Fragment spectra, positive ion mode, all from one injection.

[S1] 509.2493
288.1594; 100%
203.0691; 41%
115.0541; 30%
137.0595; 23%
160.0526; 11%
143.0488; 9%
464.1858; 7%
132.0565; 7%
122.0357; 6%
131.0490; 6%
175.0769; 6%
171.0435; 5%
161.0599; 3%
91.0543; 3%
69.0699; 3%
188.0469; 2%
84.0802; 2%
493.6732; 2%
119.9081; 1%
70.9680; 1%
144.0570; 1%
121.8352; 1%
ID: Fragments with one fitting formula: 143.0488 C10H7O+, 115.0541 C9H7+. No confident formula. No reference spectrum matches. Retention time: 4.4 min.

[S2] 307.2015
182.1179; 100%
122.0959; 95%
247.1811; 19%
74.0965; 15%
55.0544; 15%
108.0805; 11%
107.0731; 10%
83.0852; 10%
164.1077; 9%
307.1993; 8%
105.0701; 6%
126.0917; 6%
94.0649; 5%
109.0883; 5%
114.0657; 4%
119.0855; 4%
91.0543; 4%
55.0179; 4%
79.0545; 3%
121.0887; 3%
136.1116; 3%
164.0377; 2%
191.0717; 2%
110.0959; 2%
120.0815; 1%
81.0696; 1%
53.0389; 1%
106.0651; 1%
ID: Fragments with one fitting formula: 108.0805 C7H10N+, 105.0701 C8H9+, 83.0852 C6H11+, 74.0965 C4H12N+, 55.0544 C4H7+. No confident formula. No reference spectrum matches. Retention time: 4.4 min.

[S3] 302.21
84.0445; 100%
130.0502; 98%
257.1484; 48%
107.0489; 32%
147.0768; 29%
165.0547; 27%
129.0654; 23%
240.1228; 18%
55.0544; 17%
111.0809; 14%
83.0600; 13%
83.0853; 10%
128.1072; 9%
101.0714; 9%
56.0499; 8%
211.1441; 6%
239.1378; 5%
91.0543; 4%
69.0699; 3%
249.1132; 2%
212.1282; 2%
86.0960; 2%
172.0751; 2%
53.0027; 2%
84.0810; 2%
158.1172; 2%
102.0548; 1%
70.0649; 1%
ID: Fragments with one fitting formula: 111.0809 C7H11O+, 107.0489 C7H7O+, 84.0445 C4H6NO+, 83.0600 C4H7N2+, 55.0544 C4H7+. No confident formula. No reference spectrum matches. Retention time: 4.4 min.

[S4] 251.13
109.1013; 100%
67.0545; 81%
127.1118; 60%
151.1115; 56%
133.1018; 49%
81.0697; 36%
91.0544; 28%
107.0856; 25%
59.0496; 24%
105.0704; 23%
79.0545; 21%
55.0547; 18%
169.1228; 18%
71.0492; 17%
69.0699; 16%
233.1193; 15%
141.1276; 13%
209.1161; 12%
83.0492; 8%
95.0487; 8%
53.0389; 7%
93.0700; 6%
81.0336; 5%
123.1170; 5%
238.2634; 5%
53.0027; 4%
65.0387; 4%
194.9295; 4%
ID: Fragments with one fitting formula: 127.1118 C8H15O+, 109.1013 C8H13+, 91.0544 C7H7+, 81.0697 C6H9+, 67.0545 C5H7+. No confident formula. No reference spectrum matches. Retention time: 4.4 min.

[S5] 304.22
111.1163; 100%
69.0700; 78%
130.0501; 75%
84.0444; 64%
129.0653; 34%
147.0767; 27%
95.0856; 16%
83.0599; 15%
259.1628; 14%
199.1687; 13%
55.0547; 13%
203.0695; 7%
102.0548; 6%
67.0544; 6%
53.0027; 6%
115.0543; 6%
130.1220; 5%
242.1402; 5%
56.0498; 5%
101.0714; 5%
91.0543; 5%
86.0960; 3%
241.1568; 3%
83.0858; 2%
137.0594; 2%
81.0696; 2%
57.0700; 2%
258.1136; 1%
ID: Fragments with one fitting formula: 95.0856 C7H11+, 84.0444 C4H6NO+, 83.0599 C4H7N2+, 69.0700 C5H9+, 55.0547 C4H7+. No confident formula. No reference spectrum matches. Retention time: 4.4 min.

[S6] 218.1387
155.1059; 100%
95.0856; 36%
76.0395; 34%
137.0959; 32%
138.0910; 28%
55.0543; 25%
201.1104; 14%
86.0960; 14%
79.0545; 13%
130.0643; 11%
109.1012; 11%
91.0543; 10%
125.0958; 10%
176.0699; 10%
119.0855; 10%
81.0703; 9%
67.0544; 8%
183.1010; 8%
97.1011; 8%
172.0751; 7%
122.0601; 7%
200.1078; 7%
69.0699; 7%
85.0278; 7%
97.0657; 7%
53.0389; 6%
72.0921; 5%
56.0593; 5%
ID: Fragments with one fitting formula: 109.1012 C8H13+, 95.0856 C7H11+, 86.0960 C5H12N+, 76.0395 C2H6NO2+, 55.0543 C4H7+. No confident formula. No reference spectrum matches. Retention time: 4.4 min.

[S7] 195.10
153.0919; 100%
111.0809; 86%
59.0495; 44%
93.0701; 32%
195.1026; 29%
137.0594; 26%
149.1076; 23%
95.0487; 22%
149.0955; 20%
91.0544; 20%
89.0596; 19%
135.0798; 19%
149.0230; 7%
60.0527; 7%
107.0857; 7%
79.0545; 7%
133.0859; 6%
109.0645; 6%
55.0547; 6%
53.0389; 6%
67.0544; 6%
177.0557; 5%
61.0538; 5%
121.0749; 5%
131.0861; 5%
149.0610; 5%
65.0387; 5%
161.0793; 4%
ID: Fragments with one fitting formula: 149.1076 C9H13N2+, 111.0809 C7H11O+, 95.0487 C6H7O+, 93.0701 C7H9+, 59.0495 C3H7O+. No confident formula. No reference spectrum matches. Retention time: 4.4 min.

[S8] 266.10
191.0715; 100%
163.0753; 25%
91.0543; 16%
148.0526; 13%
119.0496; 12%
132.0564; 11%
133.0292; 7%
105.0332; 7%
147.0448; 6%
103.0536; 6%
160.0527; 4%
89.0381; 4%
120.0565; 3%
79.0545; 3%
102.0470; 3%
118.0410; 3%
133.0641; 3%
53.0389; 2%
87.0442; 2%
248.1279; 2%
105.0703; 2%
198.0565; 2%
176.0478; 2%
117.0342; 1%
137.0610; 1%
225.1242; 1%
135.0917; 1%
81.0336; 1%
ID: Fragments with one fitting formula: 91.0543 C7H7+. No confident formula. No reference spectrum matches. Retention time: 4.4 min.

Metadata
Organism or sample type: Homo sapiens
Acquired on: Q Exactive
Extract: chloroform/methanol/water (1:3:1)
Material: urine
Smoking: ExSmoker
Clinical group: resistant hypertension patients
Method: pHILIC, Q Exactive, positive mode MS/MS
Data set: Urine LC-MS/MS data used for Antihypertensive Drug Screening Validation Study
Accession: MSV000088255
